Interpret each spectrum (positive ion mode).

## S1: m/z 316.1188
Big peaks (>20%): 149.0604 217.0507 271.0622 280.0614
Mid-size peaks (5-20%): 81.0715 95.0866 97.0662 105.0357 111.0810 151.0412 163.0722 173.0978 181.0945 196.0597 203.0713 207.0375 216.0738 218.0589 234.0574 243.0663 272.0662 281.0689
Assigned ions: 271.0622 C15H11O5+, 243.0663 C14H11O4+, 217.0507 C12H9O4+, 149.0604 C9H9O2+, 111.0810 C7H11O+, 97.0662 C6H9O+. Ion formula probably C17H18NO5+. (p = 0.53). Observed at 179 s.

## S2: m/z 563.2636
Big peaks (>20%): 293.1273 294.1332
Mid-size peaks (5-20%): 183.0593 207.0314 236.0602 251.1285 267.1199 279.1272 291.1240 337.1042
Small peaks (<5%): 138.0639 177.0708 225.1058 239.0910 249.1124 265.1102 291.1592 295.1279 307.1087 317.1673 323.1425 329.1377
Peaks explained: 279.1272 C16H15N4O+, 267.1199 C21H15+. Ion formula probably C32H36N4NaO4+. (p = 0.52). Observed at 188 s.

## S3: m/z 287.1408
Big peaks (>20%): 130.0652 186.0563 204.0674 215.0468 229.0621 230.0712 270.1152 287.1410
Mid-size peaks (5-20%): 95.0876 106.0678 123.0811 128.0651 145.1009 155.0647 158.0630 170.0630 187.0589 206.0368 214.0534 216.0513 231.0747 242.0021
Fragments: 270.1152 C16H16NO3+, 215.0468 C11H7N2O3+, 204.0674 C11H10NO3+, 186.0563 C11H8NO2+. C16H19N2O3+; most likely C16H18N2O3 as [M+H]+. No structure assigned. (p = 0.87). Observed at 190 s.
Ranked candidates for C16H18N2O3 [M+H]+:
- Quinolactacin C, CCC(C)C1(O)NC(=O)c2c1n(C)c1ccccc1c2=O, p=8%
- Quinolactacin D1/D2, CC(C)CC1(O)NC(=O)c2c1n(C)c1ccccc1c2=O, p=5%
- something else, p=87%

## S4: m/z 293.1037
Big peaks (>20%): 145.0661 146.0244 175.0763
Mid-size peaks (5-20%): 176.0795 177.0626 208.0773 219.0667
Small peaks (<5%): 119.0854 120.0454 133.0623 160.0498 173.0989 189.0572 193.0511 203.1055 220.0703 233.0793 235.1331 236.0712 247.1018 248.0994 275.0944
C15H17O6+; most likely C15H16O6 as [M+H]+. No structure assigned. This scan alone may not settle the call. (p = 0.85). Observed at 215 s.
Ranked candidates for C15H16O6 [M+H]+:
- Altenuene, COc1cc(O)c2c(c1)C1=CC(O)C(O)CC1(C)OC2=O, p=10%
- something else, p=90%

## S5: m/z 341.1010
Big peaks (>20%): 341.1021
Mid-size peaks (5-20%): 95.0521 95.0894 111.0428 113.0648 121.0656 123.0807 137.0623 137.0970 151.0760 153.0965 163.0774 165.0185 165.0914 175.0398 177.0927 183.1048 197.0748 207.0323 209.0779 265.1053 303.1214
Assigned ions: 163.0774 C10H11O2+, 123.0807 C8H11O+, 121.0656 C8H9O+. Ion formula probably C17H18NaO6+. Observed at 220 s.

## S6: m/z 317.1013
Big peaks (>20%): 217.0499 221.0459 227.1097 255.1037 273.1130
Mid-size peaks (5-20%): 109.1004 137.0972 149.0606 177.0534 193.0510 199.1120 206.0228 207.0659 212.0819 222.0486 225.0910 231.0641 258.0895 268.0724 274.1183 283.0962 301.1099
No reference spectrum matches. Ranked ion formulas (unconfirmed): C17H17O6+ (84% of fragment height). Precursor loses CO2 to 273.1130. Observed at 223 s.

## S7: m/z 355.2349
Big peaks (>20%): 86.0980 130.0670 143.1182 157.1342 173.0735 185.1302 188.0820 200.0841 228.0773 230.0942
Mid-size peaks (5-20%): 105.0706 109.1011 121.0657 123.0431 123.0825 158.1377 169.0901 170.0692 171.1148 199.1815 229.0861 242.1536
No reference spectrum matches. Formula: undetermined. By mass alone: 130.0670 C9H8N+, 123.0825 C8H11O+, 105.0706 C8H9+, 86.0980 C5H12N+. Observed at 230 s.

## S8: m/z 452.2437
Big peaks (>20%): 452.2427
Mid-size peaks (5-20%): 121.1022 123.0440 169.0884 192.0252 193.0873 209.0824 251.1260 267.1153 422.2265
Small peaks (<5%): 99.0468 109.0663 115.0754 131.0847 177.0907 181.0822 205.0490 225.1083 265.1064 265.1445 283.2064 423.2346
C25H35NNaO5+; most likely C25H35NO5 as [M+Na]+. No structure assigned. This scan alone may not settle the call. (p = 0.84). Observed at 256 s.

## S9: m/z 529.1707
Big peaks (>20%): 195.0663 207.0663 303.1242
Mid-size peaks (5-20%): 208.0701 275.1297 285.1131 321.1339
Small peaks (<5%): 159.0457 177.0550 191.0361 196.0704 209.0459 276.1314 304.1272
Main product ions: 321.1339 C17H21O6+, 303.1242 C17H19O5+, 285.1131 C17H17O4+, 275.1297 C16H19O4+, 207.0663 C11H11O4+, 195.0663 C10H11O4+. [M+H]+ of C27H28O11; best candidate, uncertain: COc1c(C)c2c(c(O)c1CC=C(C)CCC(=O)OC1c3cc(O)cc(O)c3C(=O)OC1(C)O)C(=O)OC2. Likely class: Isocoumarans. (p = 0.52). Observed at 264 s.
Ranked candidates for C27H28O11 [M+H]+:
- COc1c(C)c2c(c(O)c1CC=C(C)CCC(=O)OC1c3cc(O)cc(O)c3C(=O)OC1(C)O)C(=O)OC2, p=52%
- COc1c(CC=C(C)CCC(=O)OC2c3cc(O)cc(O)c3C(=O)OC2(C)O)c(O)c(C)c2c1C(=O)OC2 (in silico), p=4%
- something else, p=44%

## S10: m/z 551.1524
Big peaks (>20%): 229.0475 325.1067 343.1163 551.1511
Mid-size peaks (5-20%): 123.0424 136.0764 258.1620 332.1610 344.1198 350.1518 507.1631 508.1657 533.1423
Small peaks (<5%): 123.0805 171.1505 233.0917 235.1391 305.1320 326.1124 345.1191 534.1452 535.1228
Peaks explained: 533.1423 C27H26NaO10+, 507.1631 C26H28NaO9+, 229.0475 C11H10NaO4+, 123.0805 C8H11O+. [M+Na]+ of C27H28O11; best candidate, uncertain: COc1c(C)c2c(c(O)c1CC=C(C)CCC(=O)OC1c3cc(O)cc(O)c3C(=O)OC1(C)O)C(=O)OC2. (p = 0.53). Observed at 265 s.
Ranked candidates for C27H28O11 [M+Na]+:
- COc1c(C)c2c(c(O)c1CC=C(C)CCC(=O)OC1c3cc(O)cc(O)c3C(=O)OC1(C)O)C(=O)OC2, p=53%
- something else, p=47%

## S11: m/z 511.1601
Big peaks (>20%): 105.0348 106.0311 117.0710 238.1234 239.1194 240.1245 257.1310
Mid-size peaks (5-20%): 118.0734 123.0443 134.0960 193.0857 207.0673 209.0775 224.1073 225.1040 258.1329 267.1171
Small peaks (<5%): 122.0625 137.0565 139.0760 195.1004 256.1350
Ion formula probably C27H27O10+. This ion alone may not settle the call. Observed at 265 s.

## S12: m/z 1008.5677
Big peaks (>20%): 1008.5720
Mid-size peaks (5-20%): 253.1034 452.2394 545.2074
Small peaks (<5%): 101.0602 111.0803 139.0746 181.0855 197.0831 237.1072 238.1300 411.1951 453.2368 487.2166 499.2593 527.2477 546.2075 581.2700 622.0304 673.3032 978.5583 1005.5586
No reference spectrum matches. Formula: undetermined. Precursor loses CH2O to 978.5583. Observed at 269 s.

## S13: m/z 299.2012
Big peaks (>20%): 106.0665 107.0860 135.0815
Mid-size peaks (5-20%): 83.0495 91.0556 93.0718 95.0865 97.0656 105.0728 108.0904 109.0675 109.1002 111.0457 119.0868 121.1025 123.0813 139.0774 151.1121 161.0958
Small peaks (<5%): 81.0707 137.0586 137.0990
Ion formula probably C20H27O2+. This scan alone may not settle the call. Much of the strong signal is not assigned to this ion. Observed at 272 s.

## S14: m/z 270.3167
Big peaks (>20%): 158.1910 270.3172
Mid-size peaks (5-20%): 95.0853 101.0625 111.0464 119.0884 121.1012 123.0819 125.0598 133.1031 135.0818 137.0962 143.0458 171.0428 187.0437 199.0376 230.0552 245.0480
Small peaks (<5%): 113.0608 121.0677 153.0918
Ion formula probably C18H40N+. Observed at 276 s.

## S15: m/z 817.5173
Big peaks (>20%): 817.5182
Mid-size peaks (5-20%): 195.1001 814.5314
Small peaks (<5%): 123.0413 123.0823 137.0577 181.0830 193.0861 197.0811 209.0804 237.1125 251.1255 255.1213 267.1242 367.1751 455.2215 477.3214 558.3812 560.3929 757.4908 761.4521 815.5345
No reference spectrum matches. Formula: undetermined. Precursor loses C4H8 to 761.4521. By mass alone: 123.0823 C8H11O+. Observed at 401 s.

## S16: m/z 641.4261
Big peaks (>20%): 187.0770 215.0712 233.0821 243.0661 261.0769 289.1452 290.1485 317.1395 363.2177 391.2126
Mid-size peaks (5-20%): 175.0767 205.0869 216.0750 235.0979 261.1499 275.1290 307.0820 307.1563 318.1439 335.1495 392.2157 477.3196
Ion formula probably C35H61O10+. This ion alone may not settle the call. (p = 0.66). Observed at 407 s.

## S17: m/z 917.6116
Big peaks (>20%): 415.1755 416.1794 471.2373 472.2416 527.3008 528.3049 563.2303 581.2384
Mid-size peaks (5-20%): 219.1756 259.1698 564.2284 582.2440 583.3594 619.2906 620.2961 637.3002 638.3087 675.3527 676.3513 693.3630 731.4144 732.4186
[M+H]+ of C56H84O10; best candidate, uncertain: CC(C)(C)c1cc(CCC(=O)OCC(CO)(COC(=O)CCc2cc(C(C)(C)C)c(O)c(C(C)(C)C)c2)COC(=O)CCc2cc(C(C)(C)C)c(O)c(C(C)(C)C)c2)cc(C(C)(C)C)c1O. This scan alone may not settle the call. (p = 0.64). Observed at 420 s.
Ranked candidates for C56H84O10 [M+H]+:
- CC(C)(C)c1cc(CCC(=O)OCC(CO)(COC(=O)CCc2cc(C(C)(C)C)c(O)c(C(C)(C)C)c2)COC(=O)CCc2cc(C(C)(C)C)c(O)c(C(C)(C)C)c2)cc(C(C)(C)C)c1O, p=64%
- something else, p=36%

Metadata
Source: Byssochlamys verrucosa
Mass spectrometer: impact HD
Study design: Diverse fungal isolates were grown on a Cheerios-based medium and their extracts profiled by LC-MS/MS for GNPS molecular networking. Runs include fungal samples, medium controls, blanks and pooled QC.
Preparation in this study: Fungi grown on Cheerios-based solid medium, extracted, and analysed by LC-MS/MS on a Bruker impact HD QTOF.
Material: fungal culture extract
Medium: Cheerios-based medium
Study: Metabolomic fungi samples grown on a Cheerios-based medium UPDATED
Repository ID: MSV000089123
